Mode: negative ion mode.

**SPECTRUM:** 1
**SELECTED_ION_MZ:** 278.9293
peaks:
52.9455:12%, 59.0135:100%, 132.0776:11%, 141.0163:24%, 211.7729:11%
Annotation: Likely salt cluster ion: C4H6O8ClNaK-. RT 508 s. Energy setting: 35.

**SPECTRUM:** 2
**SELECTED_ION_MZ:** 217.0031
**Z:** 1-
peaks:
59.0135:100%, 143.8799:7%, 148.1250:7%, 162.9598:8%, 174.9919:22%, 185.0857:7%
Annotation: Losses from the precursor: C2H2O to 174.9919. Formula: undetermined. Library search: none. RT 510 s. Energy setting: 35.

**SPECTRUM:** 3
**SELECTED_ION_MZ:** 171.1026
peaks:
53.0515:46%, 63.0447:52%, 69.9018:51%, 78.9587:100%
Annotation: Ion formula probably C9H15O3-. Some main peaks are unassigned, so the spectrum may be mixed. The spectrum may be mixed. RT 511 s. Energy setting: 35.

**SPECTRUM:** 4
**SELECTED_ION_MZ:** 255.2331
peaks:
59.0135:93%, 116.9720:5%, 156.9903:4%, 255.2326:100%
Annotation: Ion C16H31O2-, likely [M-H]- of C16H32O2; structure open. RT 509 s. Energy setting: 35.
Candidates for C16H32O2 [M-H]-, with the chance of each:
- 35% Palmitic acid, CCCCCCCCCCCCCCCC(=O)O
- 11% Tetradecyl acetate, CCCCCCCCCCCCCCOC(C)=O
- 54% other
Peak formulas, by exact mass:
- 255.2326 C16H31O2- precursor
- 59.0135 C2H3O2-

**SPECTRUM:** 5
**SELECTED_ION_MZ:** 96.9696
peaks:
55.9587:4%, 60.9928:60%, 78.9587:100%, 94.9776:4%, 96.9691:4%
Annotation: Ion CH2ClO3-, likely [M-H]- of CH3ClO3; structure open. A better scan would help confirm this. RT 509 s. Energy setting: 35.
Candidates, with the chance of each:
- 32% chloromethanetriol, OC(O)(O)Cl as [M-H]-
- 6% Carbonic acid, O=C(O)O as [M+Cl]-
- 62% other
Peak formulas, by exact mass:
- 96.9691 CH2ClO3- precursor
- 78.9587 CClO2- (loss of H2O)
- 60.9928 CHO3- (loss of HCl)

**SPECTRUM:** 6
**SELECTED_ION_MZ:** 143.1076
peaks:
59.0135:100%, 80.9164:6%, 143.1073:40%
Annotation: Ion C8H15O2-, likely [M-H]- of C8H16O2; structure open. RT 512 s. Energy setting: 35.
Candidates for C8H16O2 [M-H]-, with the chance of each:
- 33% octanoate, CCCCCCCC(=O)O
- 4% Hexyl acetate, CCCCCCOC(C)=O
- 63% other
Peak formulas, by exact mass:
- 143.1073 C8H15O2- precursor
- 59.0135 C2H3O2- (loss of C6H12)

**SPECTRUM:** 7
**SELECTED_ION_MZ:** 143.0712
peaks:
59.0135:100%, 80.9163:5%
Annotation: Ion C7H11O3-, likely [M-H]- of C7H12O3; structure open. The spectrum may be mixed. RT 511 s. Energy setting: 35.
Peak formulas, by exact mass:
- 59.0135 C2H3O2- (loss of C5H8O)

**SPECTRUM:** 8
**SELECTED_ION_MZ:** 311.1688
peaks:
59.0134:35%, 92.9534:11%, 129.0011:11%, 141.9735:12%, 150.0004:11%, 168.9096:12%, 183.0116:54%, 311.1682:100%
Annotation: Ion formula probably C17H27O3S-. A better scan would help confirm this. The spectrum may be mixed. RT 512 s. Energy setting: 35.
Peak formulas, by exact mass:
- 311.1682 C17H27O3S- precursor
- 183.0116 C8H7O3S-
- 129.0011 C5H5O2S-
- 59.0134 C2H3O2-

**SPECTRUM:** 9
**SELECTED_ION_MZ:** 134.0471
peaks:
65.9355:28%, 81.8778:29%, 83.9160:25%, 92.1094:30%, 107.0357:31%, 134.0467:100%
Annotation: Composition C5H4N5-; not identified further. A better scan would help confirm this. RT 511 s. Energy setting: 35.

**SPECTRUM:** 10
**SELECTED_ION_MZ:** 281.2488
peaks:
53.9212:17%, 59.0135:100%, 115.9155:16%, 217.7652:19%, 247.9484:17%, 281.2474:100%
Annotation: Ion C18H33O2-, likely [M-H]- of C18H34O2; structure open. RT 510 s. Energy setting: 35.
Peak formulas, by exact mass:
- 281.2474 C18H33O2- precursor
- 59.0135 C2H3O2-

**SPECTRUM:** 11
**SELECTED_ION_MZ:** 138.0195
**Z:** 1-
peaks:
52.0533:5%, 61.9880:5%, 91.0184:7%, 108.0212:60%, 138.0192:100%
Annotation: Ion C6H4NO3-, likely [M-H]- of C6H5NO3; structure open. RT 512 s. Energy setting: 35.

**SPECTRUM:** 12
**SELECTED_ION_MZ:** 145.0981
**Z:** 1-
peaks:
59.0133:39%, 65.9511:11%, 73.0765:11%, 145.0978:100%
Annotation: Ion C6H13N2O2-, likely [M-H]- of C6H14N2O2; structure open. RT 510 s. Energy setting: 35.
Peak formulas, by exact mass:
- 145.0978 C6H13N2O2- precursor
- 73.0765 C3H9N2- (loss of C3H4O2)
- 59.0133 C2H3O2- (loss of C4H10N2)

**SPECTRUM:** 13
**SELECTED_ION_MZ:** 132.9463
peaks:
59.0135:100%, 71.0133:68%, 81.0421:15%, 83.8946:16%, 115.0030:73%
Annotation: Formula: undetermined. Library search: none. RT 509 s. Energy setting: 35.

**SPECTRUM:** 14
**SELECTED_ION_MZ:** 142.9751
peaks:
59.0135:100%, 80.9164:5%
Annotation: Ion formula probably C2H4ClO5-. Another ion of the same compound would help confirm this. The spectrum may be mixed. RT 509 s. Energy setting: 35.

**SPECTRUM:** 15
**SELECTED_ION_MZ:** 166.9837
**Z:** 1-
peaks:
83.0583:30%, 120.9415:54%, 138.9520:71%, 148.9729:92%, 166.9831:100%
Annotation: Reads as inorganic or metal-containing ion. RT 510 s. Energy setting: 35.

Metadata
Organism or sample type: Vibrio cholerae
Mass spectrometer: Thermo Fusion Orbitrap
Study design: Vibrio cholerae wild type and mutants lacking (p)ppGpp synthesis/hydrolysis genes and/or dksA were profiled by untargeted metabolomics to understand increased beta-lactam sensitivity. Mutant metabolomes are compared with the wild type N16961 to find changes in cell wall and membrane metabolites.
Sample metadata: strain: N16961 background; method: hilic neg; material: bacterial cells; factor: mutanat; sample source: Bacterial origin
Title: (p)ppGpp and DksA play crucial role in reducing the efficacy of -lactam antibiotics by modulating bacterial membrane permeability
